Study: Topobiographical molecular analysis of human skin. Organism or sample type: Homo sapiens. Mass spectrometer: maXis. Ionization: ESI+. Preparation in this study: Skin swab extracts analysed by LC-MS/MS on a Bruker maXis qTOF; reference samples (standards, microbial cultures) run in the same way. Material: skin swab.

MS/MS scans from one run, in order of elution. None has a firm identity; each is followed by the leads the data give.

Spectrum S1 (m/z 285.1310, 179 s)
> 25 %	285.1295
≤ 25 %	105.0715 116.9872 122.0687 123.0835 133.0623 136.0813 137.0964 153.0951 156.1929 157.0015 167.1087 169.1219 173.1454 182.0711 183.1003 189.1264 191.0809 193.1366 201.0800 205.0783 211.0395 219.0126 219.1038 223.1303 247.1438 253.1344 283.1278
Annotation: Ion formula C12H22NaO6+; adduct and structure open. Another ion of the same compound would help confirm this.

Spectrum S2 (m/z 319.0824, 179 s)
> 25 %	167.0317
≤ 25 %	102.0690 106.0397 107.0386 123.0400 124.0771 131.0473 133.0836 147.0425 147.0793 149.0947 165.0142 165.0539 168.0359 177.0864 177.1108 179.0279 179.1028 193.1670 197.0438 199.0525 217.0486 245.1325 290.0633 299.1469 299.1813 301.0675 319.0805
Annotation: Best ion formula, uncertain: C16H15O7+. This scan alone may not settle the call.

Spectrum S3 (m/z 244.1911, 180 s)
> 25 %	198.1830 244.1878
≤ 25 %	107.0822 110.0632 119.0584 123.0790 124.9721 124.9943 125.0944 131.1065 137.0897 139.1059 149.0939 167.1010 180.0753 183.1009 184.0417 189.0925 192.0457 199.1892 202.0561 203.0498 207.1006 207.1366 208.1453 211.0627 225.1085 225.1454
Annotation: Best ion formula, uncertain: C13H26NO3+. This scan alone may not settle the call.

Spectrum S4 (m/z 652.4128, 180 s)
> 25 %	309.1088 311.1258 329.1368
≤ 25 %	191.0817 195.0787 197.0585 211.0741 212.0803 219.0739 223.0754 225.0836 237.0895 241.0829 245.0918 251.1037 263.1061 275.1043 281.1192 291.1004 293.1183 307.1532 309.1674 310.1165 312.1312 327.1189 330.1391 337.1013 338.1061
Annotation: [M+NH4]+ of C28H58O15; best candidate, uncertain: HO-PEG14-OH, OCCOCCOCCOCCOCCOCCOCCOCCOCCOCCOCCOCCOCCOCCO. This scan alone may not settle the call.
Possible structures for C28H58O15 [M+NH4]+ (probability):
- HO-PEG14-OH, OCCOCCOCCOCCOCCOCCOCCOCCOCCOCCOCCOCCOCCOCCO (0.66)
- none of these (0.34)

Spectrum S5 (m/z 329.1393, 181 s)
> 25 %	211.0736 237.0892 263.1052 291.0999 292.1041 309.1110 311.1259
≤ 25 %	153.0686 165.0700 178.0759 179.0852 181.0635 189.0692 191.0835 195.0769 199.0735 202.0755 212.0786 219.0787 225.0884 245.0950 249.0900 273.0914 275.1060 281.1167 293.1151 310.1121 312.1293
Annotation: C19H21O5+; most likely C19H20O5 as [M+H]+. No structure assigned.

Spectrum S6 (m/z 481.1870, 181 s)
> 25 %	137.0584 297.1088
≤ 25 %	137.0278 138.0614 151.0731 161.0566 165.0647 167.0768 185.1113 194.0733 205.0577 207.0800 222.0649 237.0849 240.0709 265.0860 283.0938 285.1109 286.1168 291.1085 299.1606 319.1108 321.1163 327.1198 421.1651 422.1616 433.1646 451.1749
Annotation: Best ion formula, uncertain: C27H29O8+. This scan alone may not settle the call.

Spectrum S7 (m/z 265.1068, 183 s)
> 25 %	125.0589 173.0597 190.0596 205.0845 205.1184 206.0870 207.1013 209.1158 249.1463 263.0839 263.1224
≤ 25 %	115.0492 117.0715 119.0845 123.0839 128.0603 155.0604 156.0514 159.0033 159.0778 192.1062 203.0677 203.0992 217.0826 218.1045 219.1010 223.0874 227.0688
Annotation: Best ion formula, uncertain: C14H17O5+. This scan alone may not settle the call.

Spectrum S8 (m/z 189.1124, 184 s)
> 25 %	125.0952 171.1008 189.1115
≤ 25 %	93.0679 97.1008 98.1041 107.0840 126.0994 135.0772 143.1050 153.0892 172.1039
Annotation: Likely Azelaic acid, O=C(O)CCCCCCCC(=O)O (C9H16O4, [M+H]+).
Possible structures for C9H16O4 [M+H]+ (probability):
- Azelaic acid, O=C(O)CCCCCCCC(=O)O (0.70)
- none of these (0.30)

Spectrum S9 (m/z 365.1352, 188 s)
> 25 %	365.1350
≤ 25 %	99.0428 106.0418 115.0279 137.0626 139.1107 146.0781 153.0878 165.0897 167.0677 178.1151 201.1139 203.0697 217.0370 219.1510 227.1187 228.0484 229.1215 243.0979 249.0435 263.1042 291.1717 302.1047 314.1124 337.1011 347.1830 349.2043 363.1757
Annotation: Best ion formula, uncertain: C20H22NaO5+. Another ion of the same compound would help confirm this.

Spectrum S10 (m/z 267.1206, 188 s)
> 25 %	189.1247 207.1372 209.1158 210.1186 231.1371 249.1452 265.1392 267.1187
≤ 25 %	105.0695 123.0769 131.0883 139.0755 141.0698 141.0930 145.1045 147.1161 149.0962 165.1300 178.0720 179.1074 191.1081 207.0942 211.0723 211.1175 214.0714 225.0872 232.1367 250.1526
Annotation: Best ion formula, uncertain: C12H20NaO5+. Another ion of the same compound would help confirm this.

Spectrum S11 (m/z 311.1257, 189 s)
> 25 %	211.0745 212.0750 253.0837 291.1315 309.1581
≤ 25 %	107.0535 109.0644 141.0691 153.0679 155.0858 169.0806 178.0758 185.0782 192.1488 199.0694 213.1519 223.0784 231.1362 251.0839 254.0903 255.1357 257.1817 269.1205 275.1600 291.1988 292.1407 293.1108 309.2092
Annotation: Best ion formula, uncertain: C19H19O4+. This scan alone may not settle the call.

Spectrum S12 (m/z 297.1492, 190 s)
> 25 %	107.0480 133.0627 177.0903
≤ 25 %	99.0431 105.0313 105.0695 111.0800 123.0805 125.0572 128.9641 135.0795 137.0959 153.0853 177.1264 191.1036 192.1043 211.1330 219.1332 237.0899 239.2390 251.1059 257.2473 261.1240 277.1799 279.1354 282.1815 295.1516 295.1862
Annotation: Best ion formula, uncertain: C19H21O3+.

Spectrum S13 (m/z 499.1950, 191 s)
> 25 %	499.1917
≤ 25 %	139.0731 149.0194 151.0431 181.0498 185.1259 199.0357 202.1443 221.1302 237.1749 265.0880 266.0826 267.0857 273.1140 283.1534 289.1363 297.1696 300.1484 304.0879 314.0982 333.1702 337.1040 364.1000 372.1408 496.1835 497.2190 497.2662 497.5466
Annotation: Best ion formula, uncertain: C25H32NaO9+. Another ion of the same compound would help confirm this.

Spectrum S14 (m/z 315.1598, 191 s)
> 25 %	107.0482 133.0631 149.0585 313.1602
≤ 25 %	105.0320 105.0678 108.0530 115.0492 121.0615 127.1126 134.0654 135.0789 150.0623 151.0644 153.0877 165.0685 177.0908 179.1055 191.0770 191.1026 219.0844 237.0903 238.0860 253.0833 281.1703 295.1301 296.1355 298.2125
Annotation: [M+H]+ of C19H22O4; probably Platyphyllonol, O=C(CCc1ccc(O)cc1)CC(O)CCc1ccc(O)cc1 or a near isomer. Class: Diarylheptanoids.
Possible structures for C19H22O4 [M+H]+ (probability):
- Platyphyllonol, O=C(CCc1ccc(O)cc1)CC(O)CCc1ccc(O)cc1 (0.34)
- none of these (0.66)

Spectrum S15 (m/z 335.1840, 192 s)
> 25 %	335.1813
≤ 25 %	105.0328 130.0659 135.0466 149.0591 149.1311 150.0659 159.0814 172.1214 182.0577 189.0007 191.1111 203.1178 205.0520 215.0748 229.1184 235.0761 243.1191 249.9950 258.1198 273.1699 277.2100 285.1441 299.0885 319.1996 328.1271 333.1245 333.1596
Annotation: Best ion formula, uncertain: C19H27O5+. Another ion of the same compound would help confirm this.

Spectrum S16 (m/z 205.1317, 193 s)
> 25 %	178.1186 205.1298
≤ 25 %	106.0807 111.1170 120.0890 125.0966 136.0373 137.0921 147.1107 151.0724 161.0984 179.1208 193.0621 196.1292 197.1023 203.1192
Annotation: Best ion formula, uncertain: C10H18N2NaO+.

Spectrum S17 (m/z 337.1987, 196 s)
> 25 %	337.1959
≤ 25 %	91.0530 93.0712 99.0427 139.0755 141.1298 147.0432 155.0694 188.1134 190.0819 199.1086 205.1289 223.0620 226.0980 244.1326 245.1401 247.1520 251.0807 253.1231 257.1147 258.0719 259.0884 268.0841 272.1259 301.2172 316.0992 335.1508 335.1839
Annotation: Best ion formula, uncertain: C17H30NaO5+. The call may need more than this one scan.

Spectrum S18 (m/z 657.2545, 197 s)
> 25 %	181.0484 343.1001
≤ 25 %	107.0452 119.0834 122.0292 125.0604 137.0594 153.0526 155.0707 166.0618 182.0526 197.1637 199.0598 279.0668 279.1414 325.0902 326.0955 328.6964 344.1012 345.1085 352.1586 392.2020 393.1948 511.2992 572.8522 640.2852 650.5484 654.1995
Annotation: C34H41O13+; most likely C34H40O13 as [M+H]+. No structure assigned.
Possible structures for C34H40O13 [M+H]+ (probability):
- COc1cc(C(=O)OCC2OC(OC(CCc3ccc(O)cc3)CC(=O)CCc3ccc(O)cc3)C(O)C(O)C2O)cc(OC)c1O (in silico) (0.12)
- none of these (0.88)

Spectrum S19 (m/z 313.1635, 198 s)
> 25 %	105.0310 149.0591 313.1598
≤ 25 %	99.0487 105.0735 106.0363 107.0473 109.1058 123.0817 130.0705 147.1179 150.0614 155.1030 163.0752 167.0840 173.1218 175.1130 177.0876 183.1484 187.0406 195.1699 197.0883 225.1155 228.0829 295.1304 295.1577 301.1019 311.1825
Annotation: C14H26NaO6+; most likely C14H26O6 as [M+Na]+. No structure assigned. Class: Fatty Acyls. Another ion of the same compound would help confirm this.
